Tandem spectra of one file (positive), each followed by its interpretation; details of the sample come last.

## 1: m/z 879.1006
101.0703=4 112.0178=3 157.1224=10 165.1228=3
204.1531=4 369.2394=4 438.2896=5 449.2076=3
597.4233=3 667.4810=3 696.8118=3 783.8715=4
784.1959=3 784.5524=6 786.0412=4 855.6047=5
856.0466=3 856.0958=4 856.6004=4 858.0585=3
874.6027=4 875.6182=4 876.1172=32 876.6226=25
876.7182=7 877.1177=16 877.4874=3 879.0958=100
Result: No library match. No formula scored well. By mass alone: 165.1228 C6H17N2O3+, 157.1224 C9H17O2+, 101.0703 C4H9N2O+. RT = 10.0 min

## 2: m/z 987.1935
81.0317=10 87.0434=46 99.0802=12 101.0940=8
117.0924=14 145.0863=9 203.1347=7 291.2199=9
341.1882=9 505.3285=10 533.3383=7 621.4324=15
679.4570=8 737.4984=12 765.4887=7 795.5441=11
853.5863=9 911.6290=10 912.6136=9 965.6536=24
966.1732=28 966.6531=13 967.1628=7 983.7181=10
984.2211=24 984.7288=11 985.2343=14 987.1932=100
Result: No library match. No formula scored well. By mass alone: 145.0863 C7H13O3+, 99.0802 C6H11O+, 87.0434 C4H7O2+. RT = 10.0 min

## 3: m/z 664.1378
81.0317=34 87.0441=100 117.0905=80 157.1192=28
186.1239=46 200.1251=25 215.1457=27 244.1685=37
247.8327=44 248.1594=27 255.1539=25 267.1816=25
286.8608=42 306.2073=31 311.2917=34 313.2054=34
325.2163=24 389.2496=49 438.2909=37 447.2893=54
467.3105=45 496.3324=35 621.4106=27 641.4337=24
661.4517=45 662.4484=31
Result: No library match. No formula scored well. By mass alone: 117.0905 C6H13O2+, 87.0441 C4H7O2+. RT = 10.0 min

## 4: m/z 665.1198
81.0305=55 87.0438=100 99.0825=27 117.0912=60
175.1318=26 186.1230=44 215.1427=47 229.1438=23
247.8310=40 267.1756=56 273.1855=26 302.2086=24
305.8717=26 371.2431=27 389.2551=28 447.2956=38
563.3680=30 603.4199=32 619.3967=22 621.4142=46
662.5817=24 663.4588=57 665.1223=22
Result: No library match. No formula scored well. By mass alone: 117.0912 C6H13O2+, 87.0438 C4H7O2+. RT = 10.1 min

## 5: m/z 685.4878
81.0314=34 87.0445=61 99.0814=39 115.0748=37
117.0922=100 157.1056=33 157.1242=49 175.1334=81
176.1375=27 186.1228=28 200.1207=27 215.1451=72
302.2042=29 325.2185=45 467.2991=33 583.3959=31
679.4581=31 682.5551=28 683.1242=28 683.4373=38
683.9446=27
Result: Tentative composition C38H69O10+. RT = 10.2 min

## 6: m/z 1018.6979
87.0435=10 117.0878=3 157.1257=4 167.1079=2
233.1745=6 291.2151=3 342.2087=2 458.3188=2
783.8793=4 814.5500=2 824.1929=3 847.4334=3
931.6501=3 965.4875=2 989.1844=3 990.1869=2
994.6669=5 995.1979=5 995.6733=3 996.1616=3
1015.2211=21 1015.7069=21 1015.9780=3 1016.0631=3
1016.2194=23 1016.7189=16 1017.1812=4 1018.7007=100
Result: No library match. No formula scored well. By mass alone: 87.0435 C4H7O2+. RT = 10.2 min

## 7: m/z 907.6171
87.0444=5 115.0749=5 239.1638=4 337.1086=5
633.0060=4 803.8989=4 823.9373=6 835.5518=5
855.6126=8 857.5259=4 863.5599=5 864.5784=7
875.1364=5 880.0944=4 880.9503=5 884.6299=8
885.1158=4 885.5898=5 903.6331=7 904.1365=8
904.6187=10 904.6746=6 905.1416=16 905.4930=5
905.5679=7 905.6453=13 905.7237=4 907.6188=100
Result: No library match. No formula scored well. By mass alone: 115.0749 C6H11O2+, 87.0444 C4H7O2+. RT = 10.2 min

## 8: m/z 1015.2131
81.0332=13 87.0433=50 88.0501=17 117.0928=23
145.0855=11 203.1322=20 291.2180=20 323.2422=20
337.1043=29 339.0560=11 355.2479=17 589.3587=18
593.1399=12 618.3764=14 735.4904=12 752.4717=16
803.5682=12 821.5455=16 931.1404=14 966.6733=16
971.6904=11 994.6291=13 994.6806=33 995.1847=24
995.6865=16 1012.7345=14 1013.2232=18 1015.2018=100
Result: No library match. No formula scored well. By mass alone: 145.0855 C7H13O3+, 81.0332 C5H5O+. RT = 10.2 min

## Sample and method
Source: Homo sapiens
MS platform: maXis
Material: feces
Dataset: Danone fermentation study
MassIVE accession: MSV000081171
